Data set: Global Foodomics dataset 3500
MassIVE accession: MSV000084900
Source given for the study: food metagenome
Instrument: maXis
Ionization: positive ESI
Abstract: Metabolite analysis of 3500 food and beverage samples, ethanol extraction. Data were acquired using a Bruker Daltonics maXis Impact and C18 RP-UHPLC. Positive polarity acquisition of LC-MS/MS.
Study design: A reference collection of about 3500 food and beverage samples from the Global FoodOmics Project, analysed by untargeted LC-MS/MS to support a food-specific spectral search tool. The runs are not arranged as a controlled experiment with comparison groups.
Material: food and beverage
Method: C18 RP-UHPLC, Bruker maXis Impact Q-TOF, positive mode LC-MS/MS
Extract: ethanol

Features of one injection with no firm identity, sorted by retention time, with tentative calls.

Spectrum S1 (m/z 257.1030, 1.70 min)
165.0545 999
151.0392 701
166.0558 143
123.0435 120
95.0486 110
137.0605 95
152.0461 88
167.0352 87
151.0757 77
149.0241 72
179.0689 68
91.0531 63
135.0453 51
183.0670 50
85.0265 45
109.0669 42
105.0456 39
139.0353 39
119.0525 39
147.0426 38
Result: Low-mass fragments fit 151.0757 C9H11O2+. Candidate ion formulas, none certain: C12H17O6+ (score 0.20, explains 47%). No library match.

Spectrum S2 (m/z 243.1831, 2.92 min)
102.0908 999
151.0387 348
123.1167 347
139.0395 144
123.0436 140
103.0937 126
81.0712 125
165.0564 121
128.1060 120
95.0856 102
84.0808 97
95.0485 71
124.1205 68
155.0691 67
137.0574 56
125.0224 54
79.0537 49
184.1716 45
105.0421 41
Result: Low-mass fragments fit 123.1167 C9H15+, 95.0856 C7H11+, 84.0808 C5H10N+. Formula: undetermined. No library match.

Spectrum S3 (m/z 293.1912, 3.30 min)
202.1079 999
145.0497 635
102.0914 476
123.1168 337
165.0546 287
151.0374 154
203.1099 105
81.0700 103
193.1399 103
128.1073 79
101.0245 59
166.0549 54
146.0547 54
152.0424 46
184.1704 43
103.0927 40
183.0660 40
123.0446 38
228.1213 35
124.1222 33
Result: Low-mass fragments fit 128.1073 C7H14NO+, 123.1168 C9H15+, 102.0914 C5H12NO+, 81.0700 C6H9+. Formula: undetermined. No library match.

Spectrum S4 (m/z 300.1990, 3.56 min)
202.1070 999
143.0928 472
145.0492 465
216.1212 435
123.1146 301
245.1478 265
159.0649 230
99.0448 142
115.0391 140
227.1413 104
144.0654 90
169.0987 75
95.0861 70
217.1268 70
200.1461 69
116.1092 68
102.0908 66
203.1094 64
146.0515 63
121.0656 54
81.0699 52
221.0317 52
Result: Low-mass fragments fit 95.0861 C7H11+, 81.0699 C6H9+. Formula: undetermined. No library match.

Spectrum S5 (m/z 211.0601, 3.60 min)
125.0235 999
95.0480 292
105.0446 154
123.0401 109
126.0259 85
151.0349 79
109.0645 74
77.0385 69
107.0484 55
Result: Best ion formula, uncertain: C10H11O5+. This spectrum alone may not be enough to confirm it.
Fragment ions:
125.0235: C6H5O3+ loss of C4H6O2
109.0645: C7H9O+
107.0484: C7H7O+
77.0385: C6H5+

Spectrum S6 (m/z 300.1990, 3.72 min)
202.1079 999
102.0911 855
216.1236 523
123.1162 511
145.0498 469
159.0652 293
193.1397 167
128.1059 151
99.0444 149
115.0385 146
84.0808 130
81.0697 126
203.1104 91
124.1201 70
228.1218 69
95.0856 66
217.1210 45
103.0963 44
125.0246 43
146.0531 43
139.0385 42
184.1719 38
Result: Likely magnesium adduct ion: MgC12H31NO4Na+.

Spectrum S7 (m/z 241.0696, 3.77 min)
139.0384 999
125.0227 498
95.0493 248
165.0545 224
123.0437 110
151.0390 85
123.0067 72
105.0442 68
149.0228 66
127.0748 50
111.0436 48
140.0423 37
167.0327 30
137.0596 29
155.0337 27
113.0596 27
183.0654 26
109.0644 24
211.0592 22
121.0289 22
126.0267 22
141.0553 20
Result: Low-mass fragments fit 123.0437 C7H7O2+, 105.0442 C6H5N2+, 95.0493 C6H7O+. Formula: undetermined. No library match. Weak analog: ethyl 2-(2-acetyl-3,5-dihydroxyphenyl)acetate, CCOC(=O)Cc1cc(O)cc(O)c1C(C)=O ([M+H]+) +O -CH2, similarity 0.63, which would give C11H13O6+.

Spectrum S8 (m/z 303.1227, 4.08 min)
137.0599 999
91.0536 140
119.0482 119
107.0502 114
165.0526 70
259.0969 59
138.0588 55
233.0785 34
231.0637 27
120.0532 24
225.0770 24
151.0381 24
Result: Low-mass fragments fit 137.0599 C8H9O2+, 91.0536 C7H7+. Formula: undetermined. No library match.

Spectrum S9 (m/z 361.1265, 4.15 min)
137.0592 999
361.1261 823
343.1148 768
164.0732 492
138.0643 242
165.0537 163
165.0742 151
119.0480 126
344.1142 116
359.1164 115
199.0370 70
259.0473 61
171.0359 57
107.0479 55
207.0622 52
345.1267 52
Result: Best ion formula, uncertain: C19H21O7+. A better scan would help confirm this.

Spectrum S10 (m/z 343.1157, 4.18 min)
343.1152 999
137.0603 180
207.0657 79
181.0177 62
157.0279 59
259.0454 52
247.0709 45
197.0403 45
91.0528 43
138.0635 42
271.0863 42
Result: Likely formula C17H20O6 ([M+Na]+, ion C17H20NaO6+).

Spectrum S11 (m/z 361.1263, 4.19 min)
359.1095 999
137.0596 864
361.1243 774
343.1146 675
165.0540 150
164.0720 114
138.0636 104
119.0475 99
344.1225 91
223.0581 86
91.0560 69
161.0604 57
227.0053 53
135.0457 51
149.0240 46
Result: Best ion formula, uncertain: C17H22NaO7+. Another ion of the same compound would help confirm this.
Fragment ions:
361.1243: C17H22NaO7+ precursor
343.1146: C17H20NaO6+ loss of H2O
223.0581: C9H12NaO5+
165.0540: C9H9O3+
161.0604: C10H9O2+
149.0240: C8H5O3+
137.0596: C8H9O2+
119.0475: C6H8NaO+

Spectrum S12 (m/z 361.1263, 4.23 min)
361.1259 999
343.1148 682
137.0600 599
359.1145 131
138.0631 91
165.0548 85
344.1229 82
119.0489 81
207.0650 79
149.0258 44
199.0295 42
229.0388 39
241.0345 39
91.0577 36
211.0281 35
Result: Best ion formula, uncertain: C17H22NaO7+. Another ion of the same compound would help confirm this.
Fragment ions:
361.1259: C17H22NaO7+ precursor
344.1229: C17H21NaO6+•
343.1148: C17H20NaO6+ loss of H2O
241.0345: C10H9O7+
207.0650: C11H11O4+
165.0548: C9H9O3+
137.0600: C8H9O2+
119.0489: C8H7O+

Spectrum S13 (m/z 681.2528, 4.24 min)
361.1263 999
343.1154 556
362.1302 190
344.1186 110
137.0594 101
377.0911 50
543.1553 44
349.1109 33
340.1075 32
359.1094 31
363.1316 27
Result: Best ion formula, uncertain: C34H42NaO13+. Another ion of the same compound would help confirm this.
Fragment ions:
343.1154: C17H20NaO6+
137.0594: C8H9O2+

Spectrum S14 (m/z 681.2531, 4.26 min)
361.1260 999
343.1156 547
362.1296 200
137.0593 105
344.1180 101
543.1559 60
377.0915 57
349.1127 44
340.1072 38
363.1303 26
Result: Best ion formula, uncertain: C34H42NaO13+. Another ion of the same compound would help confirm this.
Fragment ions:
361.1260: C17H22NaO7+
349.1127: C14H21O10+
343.1156: C17H20NaO6+
137.0593: C8H9O2+

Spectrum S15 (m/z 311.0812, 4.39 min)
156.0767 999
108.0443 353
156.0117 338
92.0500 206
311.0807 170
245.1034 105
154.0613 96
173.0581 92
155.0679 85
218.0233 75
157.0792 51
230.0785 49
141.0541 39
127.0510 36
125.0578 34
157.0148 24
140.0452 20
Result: [M+H]+ of C12H14N4O4S, probably Sulfadimethoxine, COc1cc(NS(=O)(=O)c2ccc(N)cc2)nc(OC)n1. Class: Benzene and substituted derivatives.
Fragment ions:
311.0807: C12H15N4O4S+ precursor
245.1034: C12H13N4O2+ loss of H2O2S
218.0233: C6H8N3O4S+ (*S(=O)(=O)Nc1cc(OC)nc(OC)n1)
156.0767: C6H10N3O2+ (*Nc1cc(OC)nc(OC)n1)
156.0117: C6H6NO2S+ (*S(=O)(=O)c1ccc(N)cc1)
154.0613: C6H8N3O2+ (*Nc1cc(OC)nc(OC)n1)
108.0443: C6H6NO+
92.0500: C6H6N+ (*c1ccc(N)cc1)
Ranked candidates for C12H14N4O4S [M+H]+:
Sulfadimethoxine, COc1cc(NS(=O)(=O)c2ccc(N)cc2)nc(OC)n1 79%
sulphamoprine, COc1cc(OC)nc(NS(=O)(=O)c2ccc(N)cc2)n1 9%
Sulfadoxine, COc1ncnc(NS(=O)(=O)c2ccc(N)cc2)c1OC 5%
other 7%

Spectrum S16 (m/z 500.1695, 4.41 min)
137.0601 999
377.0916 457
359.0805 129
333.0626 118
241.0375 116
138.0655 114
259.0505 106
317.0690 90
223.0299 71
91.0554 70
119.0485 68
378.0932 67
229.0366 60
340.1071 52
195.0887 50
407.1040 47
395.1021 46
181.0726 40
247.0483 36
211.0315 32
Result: Low-mass fragments fit 137.0601 C8H9O2+. Candidate ion formulas, none certain: C21H30N3O9S+ (score 0.30, explains 96%). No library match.

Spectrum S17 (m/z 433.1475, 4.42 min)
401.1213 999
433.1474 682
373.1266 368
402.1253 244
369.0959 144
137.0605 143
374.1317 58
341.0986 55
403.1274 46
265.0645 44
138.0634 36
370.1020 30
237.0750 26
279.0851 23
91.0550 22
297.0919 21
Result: [M+Na]+ of C20H26O9; best candidate, uncertain: COC(=O)C1=COC(C)C(C(O)OC)C1CC(=O)OCCc1ccc(O)c(O)c1. Class: Phenols.
Fragment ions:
433.1474: C20H26NaO9+ precursor
401.1213: C19H22NaO8+ loss of CH4O
373.1266: C18H22NaO7+ loss of C2H4O2
341.0986: C17H18NaO6+ loss of C3H8O3
137.0605: C8H9O2+
Ranked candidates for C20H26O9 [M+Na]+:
COC(=O)C1=COC(C)C(C(O)OC)C1CC(=O)OCCc1ccc(O)c(O)c1 62%
COC(=O)C1C(OC)OC(OC)C2C(C)(O)C(OC(=O)c3ccccc3)CC12O 7%
other 31%

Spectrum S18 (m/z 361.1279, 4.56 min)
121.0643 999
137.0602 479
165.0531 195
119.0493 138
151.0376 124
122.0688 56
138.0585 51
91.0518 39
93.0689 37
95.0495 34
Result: Best ion formula, uncertain: C19H21O7+.
Fragment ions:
137.0602: C8H9O2+
121.0643: C8H9O+
119.0493: C8H7O+
Ranked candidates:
CC=C1C(=O)OC=C(C(=O)OC)C1CC(=O)OCCc1ccc(O)cc1 as [M+H]+ (in silico) 9%
COC(=O)C1=COC2COC(O)C2C1CC(=O)OCCc1ccc(O)cc1 as [M+H-H2O]+ 7%
other 84%

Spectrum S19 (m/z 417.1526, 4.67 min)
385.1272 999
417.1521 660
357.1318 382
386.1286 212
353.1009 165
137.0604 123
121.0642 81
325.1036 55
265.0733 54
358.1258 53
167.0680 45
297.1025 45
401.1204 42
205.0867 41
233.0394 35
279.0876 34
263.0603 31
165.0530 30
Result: Likely formula C20H26O8 ([M+Na]+, ion C20H26NaO8+).

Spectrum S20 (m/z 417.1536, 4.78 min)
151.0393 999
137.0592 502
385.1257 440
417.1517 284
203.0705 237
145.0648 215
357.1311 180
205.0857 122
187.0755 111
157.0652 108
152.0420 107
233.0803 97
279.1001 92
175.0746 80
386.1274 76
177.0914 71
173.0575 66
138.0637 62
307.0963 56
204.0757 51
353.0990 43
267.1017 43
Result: Likely formula C20H26O8 ([M+Na]+, ion C20H26NaO8+). A better scan would help confirm this.
Fragment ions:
417.1517: C20H26NaO8+ precursor
385.1257: C19H22NaO7+ loss of CH4O
357.1311: C18H22NaO6+ loss of C2H4O2
307.0963: C19H15O4+
279.1001: C18H15O3+
267.1017: C17H15O3+
233.0803: C13H13O4+
205.0857: C12H13O3+
203.0705: C12H11O3+
187.0755: C12H11O2+
177.0914: C11H13O2+
175.0746: C11H11O2+
173.0575: C9H10NaO2+
157.0652: C11H9O+
151.0393: C8H7O3+
145.0648: C10H9O+
137.0592: C8H9O2+

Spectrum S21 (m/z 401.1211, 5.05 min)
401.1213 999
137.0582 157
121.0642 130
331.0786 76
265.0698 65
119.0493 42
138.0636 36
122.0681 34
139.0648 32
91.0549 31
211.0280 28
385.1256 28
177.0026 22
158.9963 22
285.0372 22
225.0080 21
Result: Likely formula C19H22O8 ([M+Na]+, ion C19H22NaO8+).
Fragment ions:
401.1213: C19H22NaO8+ precursor
331.0786: C15H16NaO7+ loss of C4H6O
285.0372: C13H10NaO6+
265.0698: C13H13O6+
177.0026: C5H5O7+
121.0642: C8H9O+
119.0493: C8H7O+
91.0549: C7H7+
Ranked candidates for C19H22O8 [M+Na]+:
Oleuropein aglycone, CC=C1C(O)OC=C(C(=O)OC)C1CC(=O)OCCc1ccc(O)c(O)c1 20%
2-(3,4-Dihydroxyphenylethyl)-6-epi-elenaiate, COC(=O)C1=COC(C)C(C=O)C1CC(=O)OCCc1ccc(O)c(O)c1 13%
CC=C(C=O)C(CC(=O)OCCc1ccc(O)c(O)c1)C(C=O)C(=O)OC 7%
other 60%

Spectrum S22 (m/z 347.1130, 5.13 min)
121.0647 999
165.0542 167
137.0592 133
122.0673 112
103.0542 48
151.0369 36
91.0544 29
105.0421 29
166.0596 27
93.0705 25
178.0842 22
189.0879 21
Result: Best ion formula, uncertain: C18H19O7+.
Fragment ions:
165.0542: C9H9O3+
137.0592: C8H9O2+
121.0647: C8H9O+
103.0542: C8H7+
